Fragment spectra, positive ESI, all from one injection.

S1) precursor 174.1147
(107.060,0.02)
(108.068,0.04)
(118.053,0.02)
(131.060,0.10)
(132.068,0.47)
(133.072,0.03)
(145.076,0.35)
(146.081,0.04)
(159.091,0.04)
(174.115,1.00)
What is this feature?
Neutral losses: C3H6 to 132.068. By mass alone: 159.091 C10H11N2+. No confident formula. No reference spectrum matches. Elutes at 2.0 min.

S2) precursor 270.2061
(70.065,0.31) (C4H8N+)
(77.039,0.21) (C6H5+)
(79.054,0.44) (C6H7+)
(81.070,0.36) (C6H9+)
(91.054,0.77) (C7H7+)
(93.070,0.46) (C7H9+)
(95.086,0.25) (C7H11+)
(105.070,0.55) (C8H9+)
(107.086,0.20) (C8H11+)
(117.070,0.30) (C9H9+)
(119.086,0.27) (C9H11+)
(129.070,0.25) (C10H9+)
(131.085,0.28) (C10H11+)
(234.185,0.44) (C15H24NO+)
(242.183,0.50)
(243.191,0.82)
(250.180,0.22)
(251.188,0.87)
(252.196,1.00) (C15H26NO2+)
(260.193,0.65)
(261.201,0.71)
(270.206,0.56) (precursor)
Which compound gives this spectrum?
Ion C15H28NO3+, likely [M+H]+ of C15H27NO3; structure open. Elutes at 5.2 min.

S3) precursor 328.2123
(70.065,0.04) (C4H8N+)
(79.054,0.04) (C6H7+)
(81.071,0.04) (C6H9+)
(93.070,0.04) (C7H9+)
(105.070,0.06) (C8H9+)
(274.180,0.06) (C17H24NO2+)
(310.202,0.23) (C17H28NO4+)
(311.206,0.04)
(328.212,1.00) (precursor)
Best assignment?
Tentative composition C17H30NO5+. Elutes at 5.2 min.

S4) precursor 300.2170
(70.065,0.10) (C4H8N+)
(79.054,0.06) (C6H7+)
(81.070,0.05) (C6H9+)
(91.054,0.07) (C7H7+)
(93.070,0.05) (C7H9+)
(95.086,0.05) (C7H11+)
(105.070,0.08) (C8H9+)
(107.050,0.05) (C7H7O+)
(107.086,0.05) (C8H11+)
(119.085,0.05) (C9H11+)
(131.086,0.05) (C10H11+)
(163.072,0.14)
(264.196,0.07) (C16H26NO2+)
(282.207,0.44) (C16H28NO3+)
(283.210,0.07)
(300.217,1.00) (precursor)
Which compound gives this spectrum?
Ion C16H30NO4+, likely [M+H]+ of C16H29NO4; structure open. Elutes at 5.4 min.

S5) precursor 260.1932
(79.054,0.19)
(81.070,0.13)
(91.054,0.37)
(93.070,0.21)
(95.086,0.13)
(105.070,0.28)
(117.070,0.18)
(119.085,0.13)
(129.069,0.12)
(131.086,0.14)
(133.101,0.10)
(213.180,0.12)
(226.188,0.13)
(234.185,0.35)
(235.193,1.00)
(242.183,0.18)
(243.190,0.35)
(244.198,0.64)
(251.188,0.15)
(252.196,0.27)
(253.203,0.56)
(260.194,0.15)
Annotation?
Neutral losses: H2O to 242.183. No confident formula. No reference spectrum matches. Elutes at 5.4 min.

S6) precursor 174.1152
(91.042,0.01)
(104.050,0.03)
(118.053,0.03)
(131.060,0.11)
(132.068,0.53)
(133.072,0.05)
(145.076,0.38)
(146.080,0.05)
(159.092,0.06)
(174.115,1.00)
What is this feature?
Neutral losses: C3H6 to 132.068. By mass alone: 104.050 C7H6N+. No confident formula. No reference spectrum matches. Elutes at 5.5 min.

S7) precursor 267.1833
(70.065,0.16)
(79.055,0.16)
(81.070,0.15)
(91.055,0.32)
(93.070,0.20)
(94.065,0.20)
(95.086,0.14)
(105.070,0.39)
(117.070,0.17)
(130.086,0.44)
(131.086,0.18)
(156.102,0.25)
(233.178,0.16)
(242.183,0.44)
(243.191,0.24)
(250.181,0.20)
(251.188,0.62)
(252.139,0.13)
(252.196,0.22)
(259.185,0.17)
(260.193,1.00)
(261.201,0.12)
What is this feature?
By mass alone: 131.086 C10H11+, 117.070 C9H9+, 105.070 C8H9+, 95.086 C7H11+, 94.065 C6H8N+, 93.070 C7H9+, 91.055 C7H7+, 81.070 C6H9+, 79.055 C6H7+, 70.065 C4H8N+. No confident formula. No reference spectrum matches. Elutes at 5.5 min.

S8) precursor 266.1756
(70.065,0.13) (C4H8N+)
(79.054,0.17) (C6H7+)
(81.070,0.16) (C6H9+)
(91.054,0.31) (C7H7+)
(93.070,0.18) (C7H9+)
(94.066,0.15) (C6H8N+)
(95.085,0.11) (C7H11+)
(105.070,0.27) (C8H9+)
(117.070,0.17) (C9H9+)
(119.086,0.12) (C9H11+)
(130.086,0.37) (C6H12NO2+)
(131.086,0.16) (C10H11+)
(156.102,0.20) (C8H14NO2+)
(233.178,0.11)
(242.183,0.27)
(248.164,0.14) (C15H22NO2+)
(248.201,0.14)
(250.180,0.17)
(251.188,0.39)
(259.186,0.18)
(260.193,1.00)
(266.175,0.25) (precursor)
Identity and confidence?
Ion formula C15H24NO3+; adduct and structure open. Elutes at 5.6 min.

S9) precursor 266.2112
(70.066,0.11) (C4H8N+)
(79.054,0.12) (C6H7+)
(81.070,0.09) (C6H9+)
(82.066,0.09) (C5H8N+)
(91.054,0.18) (C7H7+)
(93.070,0.09) (C7H9+)
(94.065,0.14) (C6H8N+)
(95.086,0.08) (C7H11+)
(100.076,0.08) (C5H10NO+)
(105.070,0.15) (C8H9+)
(117.070,0.09) (C9H9+)
(119.086,0.08) (C9H11+)
(130.086,0.20) (C6H12NO2+)
(131.086,0.08) (C10H11+)
(156.102,0.15) (C8H14NO2+)
(242.183,0.17)
(248.200,0.27) (C16H26NO+)
(250.180,0.12) (C15H24NO2+)
(251.188,0.53)
(259.185,0.13)
(260.193,1.00)
(266.211,0.15) (precursor)
What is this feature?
Ion C16H28NO2+, likely [M+H]+ of C16H27NO2; structure open. Elutes at 5.6 min.
Candidates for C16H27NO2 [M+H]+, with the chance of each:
- Micropine, CCCCC=CC=CC=CC1CCC(O)C(CO)N1, p=0.21
- other, p=0.79

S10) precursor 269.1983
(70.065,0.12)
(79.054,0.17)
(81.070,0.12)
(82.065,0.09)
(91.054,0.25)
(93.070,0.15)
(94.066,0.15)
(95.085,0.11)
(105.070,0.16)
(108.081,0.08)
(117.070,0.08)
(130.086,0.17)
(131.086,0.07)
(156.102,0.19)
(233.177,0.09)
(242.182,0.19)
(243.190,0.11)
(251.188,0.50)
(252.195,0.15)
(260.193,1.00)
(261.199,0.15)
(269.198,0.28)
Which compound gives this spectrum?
Neutral losses: H2O to 251.188. By mass alone: 131.086 C10H11+, 117.070 C9H9+, 108.081 C7H10N+, 105.070 C8H9+, 95.085 C7H11+, 94.066 C6H8N+, 93.070 C7H9+, 91.054 C7H7+, 82.065 C5H8N+, 81.070 C6H9+, 79.054 C6H7+, 70.065 C4H8N+. No confident formula. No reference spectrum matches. Elutes at 5.6 min.

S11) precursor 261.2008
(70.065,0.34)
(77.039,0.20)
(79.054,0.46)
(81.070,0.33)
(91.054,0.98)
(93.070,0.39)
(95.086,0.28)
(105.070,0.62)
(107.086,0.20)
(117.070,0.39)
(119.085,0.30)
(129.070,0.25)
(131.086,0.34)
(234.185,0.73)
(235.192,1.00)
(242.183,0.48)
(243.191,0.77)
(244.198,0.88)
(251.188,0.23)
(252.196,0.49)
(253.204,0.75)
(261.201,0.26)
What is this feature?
Neutral losses: H2O to 243.191. By mass alone: 70.065 C4H8N+. No confident formula. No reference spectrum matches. Elutes at 5.6 min.

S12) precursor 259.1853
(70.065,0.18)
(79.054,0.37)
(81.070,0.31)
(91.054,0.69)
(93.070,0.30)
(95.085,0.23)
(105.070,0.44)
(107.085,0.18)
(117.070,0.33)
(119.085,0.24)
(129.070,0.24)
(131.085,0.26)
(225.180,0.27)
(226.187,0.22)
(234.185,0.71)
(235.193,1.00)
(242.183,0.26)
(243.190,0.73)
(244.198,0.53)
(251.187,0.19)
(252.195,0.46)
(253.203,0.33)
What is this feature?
By mass alone: 95.085 C7H11+, 81.070 C6H9+, 70.065 C4H8N+. No confident formula. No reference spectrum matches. Elutes at 5.8 min.

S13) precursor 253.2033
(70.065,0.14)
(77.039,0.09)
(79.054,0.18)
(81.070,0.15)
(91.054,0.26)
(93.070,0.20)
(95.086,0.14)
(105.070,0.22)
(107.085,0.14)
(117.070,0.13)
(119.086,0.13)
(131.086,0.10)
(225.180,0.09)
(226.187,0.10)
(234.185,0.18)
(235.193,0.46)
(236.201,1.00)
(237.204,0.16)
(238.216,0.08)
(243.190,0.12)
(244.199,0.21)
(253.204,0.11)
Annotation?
Neutral losses: H2O to 235.193. By mass alone: 70.065 C4H8N+. Candidate ion formulas, none certain: C13H25N4O+ 0.48. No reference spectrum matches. Elutes at 5.8 min.

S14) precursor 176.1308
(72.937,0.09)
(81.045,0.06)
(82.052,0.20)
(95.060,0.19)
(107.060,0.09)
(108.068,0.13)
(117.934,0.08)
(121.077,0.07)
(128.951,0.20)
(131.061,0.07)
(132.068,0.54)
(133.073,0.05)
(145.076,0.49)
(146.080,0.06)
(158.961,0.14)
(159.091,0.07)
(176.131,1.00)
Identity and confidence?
Neutral losses: C5H8 to 108.068. No confident formula. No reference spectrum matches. Elutes at 6.0 min.

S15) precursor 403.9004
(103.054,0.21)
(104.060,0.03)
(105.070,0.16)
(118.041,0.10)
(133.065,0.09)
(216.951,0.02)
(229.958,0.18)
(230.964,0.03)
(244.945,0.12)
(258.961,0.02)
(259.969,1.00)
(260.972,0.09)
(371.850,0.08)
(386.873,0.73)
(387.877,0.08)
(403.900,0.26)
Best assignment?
Likely inorganic or metal-containing ion. Elutes at 6.0 min.

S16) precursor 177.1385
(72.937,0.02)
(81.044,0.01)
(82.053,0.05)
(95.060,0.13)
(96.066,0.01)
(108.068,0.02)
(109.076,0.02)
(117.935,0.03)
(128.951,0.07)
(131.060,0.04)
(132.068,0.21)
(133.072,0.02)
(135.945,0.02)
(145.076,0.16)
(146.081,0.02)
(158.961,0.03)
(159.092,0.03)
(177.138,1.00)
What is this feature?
Ion C11H17N2+, likely [M+H]+ of C11H16N2; structure open. Elutes at 6.0 min.

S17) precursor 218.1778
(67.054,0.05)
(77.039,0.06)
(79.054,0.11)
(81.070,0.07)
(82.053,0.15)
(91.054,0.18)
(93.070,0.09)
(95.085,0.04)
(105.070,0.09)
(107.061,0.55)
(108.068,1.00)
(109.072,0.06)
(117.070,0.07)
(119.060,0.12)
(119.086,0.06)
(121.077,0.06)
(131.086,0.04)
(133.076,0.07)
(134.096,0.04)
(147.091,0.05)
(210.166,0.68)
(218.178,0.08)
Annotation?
No confident formula. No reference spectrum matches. Elutes at 6.0 min.

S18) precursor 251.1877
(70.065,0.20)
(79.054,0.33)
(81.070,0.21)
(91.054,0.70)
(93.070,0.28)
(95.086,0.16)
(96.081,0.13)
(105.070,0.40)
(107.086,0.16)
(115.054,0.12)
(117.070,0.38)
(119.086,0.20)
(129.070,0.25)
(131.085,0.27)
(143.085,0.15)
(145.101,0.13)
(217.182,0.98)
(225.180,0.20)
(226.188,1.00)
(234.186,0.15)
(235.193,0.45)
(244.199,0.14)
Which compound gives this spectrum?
By mass alone: 96.081 C6H10N+, 70.065 C4H8N+. No confident formula. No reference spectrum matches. Elutes at 6.2 min.

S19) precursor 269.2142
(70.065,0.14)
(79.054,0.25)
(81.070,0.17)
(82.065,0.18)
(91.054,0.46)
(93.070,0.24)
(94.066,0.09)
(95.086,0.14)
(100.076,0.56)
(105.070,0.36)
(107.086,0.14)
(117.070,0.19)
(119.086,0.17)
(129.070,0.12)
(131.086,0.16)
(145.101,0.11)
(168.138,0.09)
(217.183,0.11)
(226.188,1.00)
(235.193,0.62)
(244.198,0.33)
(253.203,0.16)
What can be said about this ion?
No confident formula. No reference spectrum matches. Elutes at 6.2 min.

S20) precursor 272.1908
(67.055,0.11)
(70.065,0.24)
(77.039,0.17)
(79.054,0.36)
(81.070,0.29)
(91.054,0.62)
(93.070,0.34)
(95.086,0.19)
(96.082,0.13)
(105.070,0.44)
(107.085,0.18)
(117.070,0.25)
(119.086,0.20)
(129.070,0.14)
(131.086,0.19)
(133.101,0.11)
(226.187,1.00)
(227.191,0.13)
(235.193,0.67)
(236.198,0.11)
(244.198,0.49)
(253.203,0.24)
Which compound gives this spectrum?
By mass alone: 107.085 C8H11+, 96.082 C6H10N+, 95.086 C7H11+, 93.070 C7H9+, 81.070 C6H9+, 79.054 C6H7+, 70.065 C4H8N+, 67.055 C5H7+. No confident formula. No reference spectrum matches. Elutes at 6.2 min.

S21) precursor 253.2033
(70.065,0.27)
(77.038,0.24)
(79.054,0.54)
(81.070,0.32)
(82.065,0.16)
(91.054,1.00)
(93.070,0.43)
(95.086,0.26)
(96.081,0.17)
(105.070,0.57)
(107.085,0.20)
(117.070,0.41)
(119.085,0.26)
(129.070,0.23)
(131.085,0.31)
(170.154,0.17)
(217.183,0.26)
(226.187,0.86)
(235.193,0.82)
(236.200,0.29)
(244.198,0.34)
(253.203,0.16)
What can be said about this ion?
Neutral losses: H2O to 235.193, 2 H2O to 217.183. By mass alone: 96.081 C6H10N+, 82.065 C5H8N+, 70.065 C4H8N+. No confident formula. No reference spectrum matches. Elutes at 6.3 min.

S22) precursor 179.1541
(72.937,0.03)
(82.053,0.10)
(95.060,0.14) (C5H7N2+)
(107.060,0.13) (C6H7N2+)
(108.068,0.12)
(109.076,0.03) (C6H9N2+)
(117.934,0.04)
(121.076,0.08) (C7H9N2+)
(128.951,0.08)
(158.961,0.04)
(179.154,1.00) (precursor)
Identity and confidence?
Ion C11H19N2+, likely [M+H]+ of C11H18N2; structure open. Elutes at 6.3 min.
Candidates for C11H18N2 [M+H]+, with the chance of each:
- 2-heptylpyrazine, CCCCCCCc1cnccn1, p=0.05
- 2-[(E)-oct-1-enyl]-1H-imidazole, CCCCCCC=Cc1ncc[nH]1, p=0.05
- other, p=0.90

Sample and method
Species: Leucetta (sponge)
This injection: material: frozen sponge tissue; method: C18 reversed phase, positive ESI, Bruker ImpactII Qq-TOF; setting: Solomon Islands; extract: dichloromethane-methanol (1:1)
Project: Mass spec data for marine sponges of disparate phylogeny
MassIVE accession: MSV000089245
